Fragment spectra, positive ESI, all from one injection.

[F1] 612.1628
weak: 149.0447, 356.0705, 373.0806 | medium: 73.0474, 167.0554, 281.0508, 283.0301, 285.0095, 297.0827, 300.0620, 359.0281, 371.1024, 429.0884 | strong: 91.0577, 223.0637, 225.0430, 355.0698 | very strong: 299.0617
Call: Likely siloxane background ion. (p = 0.95). Elutes at 442 s.

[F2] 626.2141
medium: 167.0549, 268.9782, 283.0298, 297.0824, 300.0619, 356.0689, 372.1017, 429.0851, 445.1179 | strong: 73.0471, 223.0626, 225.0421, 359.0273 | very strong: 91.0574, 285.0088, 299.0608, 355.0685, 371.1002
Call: Likely siloxane background ion. (p = 0.95). Elutes at 444 s.

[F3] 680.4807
weak: 167.0548, 384.1427, 428.3815, 440.2062, 544.5646, 608.3911 | medium: 57.0706 [C4H9+ from *C(C)(C)C], 91.0575, 496.2686, 552.3309, 664.4589 | strong: 327.0775, 383.1400 [C22H24O4P+], 439.2029 [C26H32O4P+], 551.3286 [C34H48O4P+], 607.3887 [C38H56O4P+ loss of C4H11N] | very strong: 495.2656 [C30H40O4P+], 663.4532 [C42H64O4P+ loss of NH3]
Call: Likely Tris(2,4-di-tert-butylphenyl)phosphate, CC(C)(C)c1ccc(OP(=O)(Oc2ccc(C(C)(C)C)cc2C(C)(C)C)Oc2ccc(C(C)(C)C)cc2C(C)(C)C)c(C(C)(C)C)c1 (C42H63O4P, [M+NH4]+). (p = 0.85). Elutes at 446 s.
Candidates for C42H63O4P [M+NH4]+, with the chance of each: 85% Tris(2,4-di-tert-butylphenyl)phosphate, CC(C)(C)c1ccc(OP(=O)(Oc2ccc(C(C)(C)C)cc2C(C)(C)C)Oc2ccc(C(C)(C)C)cc2C(C)(C)C)c(C(C)(C)C)c1; 15% something else

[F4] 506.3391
weak: 147.1167, 189.0303, 266.0659, 322.1282, 434.2531 | medium: 57.0706 [C4H9+], 378.1916, 490.3152 | strong: 265.0622, 321.1249 [C17H22O4P+], 433.2500 [C25H38O4P+ loss of C4H11N] | very strong: 377.1874 [C21H30O4P+], 489.3125 [C29H46O4P+ loss of NH3]
Call: Tentatively bis(2,4-ditert-butylphenyl) methyl phosphate, COP(=O)(Oc1ccc(C(C)(C)C)cc1C(C)(C)C)Oc1ccc(C(C)(C)C)cc1C(C)(C)C (C29H45O4P, [M+NH4]+). (p = 0.64). Elutes at 447 s.
Candidates for C29H45O4P [M+NH4]+, with the chance of each: 64% bis(2,4-ditert-butylphenyl) methyl phosphate, COP(=O)(Oc1ccc(C(C)(C)C)cc1C(C)(C)C)Oc1ccc(C(C)(C)C)cc1C(C)(C)C; 36% something else

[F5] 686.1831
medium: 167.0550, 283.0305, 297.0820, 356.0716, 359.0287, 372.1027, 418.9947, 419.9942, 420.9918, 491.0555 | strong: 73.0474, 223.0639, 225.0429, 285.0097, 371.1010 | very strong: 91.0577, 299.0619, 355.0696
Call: Likely siloxane background ion. (p = 0.95). Elutes at 442 s.

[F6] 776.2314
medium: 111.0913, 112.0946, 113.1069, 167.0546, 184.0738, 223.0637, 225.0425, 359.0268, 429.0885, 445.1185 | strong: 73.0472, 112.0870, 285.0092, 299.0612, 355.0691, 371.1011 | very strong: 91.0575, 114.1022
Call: Likely siloxane background ion. This scan alone may not settle the call. (p = 0.93). Elutes at 443 s.

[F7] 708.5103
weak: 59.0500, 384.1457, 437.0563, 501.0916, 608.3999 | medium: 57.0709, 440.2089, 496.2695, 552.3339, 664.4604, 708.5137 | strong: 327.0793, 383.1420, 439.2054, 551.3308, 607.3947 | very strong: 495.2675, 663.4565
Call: Mass differences fit C2H7N to 663.4565. Ranked ion formulas (unconfirmed): C37H75NO9P+ (89% of fragment height). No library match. Elutes at 445 s.

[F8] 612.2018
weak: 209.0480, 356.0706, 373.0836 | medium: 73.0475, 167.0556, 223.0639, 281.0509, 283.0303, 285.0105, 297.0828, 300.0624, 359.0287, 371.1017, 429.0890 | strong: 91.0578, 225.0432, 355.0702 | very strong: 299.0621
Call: Likely siloxane background ion. (p = 0.95). Elutes at 442 s.

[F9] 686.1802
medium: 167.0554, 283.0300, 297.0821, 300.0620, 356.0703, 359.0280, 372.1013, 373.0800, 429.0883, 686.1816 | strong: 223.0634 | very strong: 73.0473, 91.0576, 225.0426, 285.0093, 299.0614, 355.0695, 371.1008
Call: Likely siloxane background ion. (p = 0.95). Elutes at 444 s.

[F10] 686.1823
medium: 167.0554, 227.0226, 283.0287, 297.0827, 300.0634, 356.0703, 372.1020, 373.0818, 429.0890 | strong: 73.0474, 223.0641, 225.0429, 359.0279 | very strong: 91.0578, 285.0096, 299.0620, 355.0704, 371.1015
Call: Likely siloxane background ion. (p = 0.95). Elutes at 439 s.

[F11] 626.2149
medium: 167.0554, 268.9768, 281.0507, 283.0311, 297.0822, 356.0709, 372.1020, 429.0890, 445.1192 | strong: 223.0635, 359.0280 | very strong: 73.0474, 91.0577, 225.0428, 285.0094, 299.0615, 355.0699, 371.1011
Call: Likely siloxane background ion. (p = 0.95). Elutes at 446 s.

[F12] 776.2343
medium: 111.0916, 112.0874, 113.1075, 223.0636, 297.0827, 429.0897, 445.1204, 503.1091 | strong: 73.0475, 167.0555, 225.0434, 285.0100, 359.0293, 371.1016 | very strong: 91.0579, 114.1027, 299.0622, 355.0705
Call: Likely siloxane background ion. (p = 0.95). Elutes at 441 s.

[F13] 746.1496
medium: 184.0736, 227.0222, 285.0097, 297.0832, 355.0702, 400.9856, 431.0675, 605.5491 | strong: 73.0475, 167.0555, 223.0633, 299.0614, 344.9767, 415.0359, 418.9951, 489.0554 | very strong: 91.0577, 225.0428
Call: Likely siloxane background ion. (p = 0.95). Elutes at 442 s.

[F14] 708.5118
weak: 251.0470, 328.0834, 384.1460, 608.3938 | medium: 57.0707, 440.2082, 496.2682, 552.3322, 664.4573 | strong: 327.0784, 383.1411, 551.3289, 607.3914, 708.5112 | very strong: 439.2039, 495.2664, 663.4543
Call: Mass differences fit C2H7N to 663.4543. Ranked ion formulas (unconfirmed): C37H75NO9P+ (95% of fragment height). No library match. Elutes at 442 s.

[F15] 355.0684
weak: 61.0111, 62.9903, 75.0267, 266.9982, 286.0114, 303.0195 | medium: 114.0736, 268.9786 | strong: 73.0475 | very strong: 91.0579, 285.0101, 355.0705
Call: Likely siloxane background ion. (p = 0.95). Elutes at 445 s.

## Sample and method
Source: Homo sapiens
Method: positive mode LC-MS, Q Exactive
Treatment: metformin
Material: cancer cell extract
Title: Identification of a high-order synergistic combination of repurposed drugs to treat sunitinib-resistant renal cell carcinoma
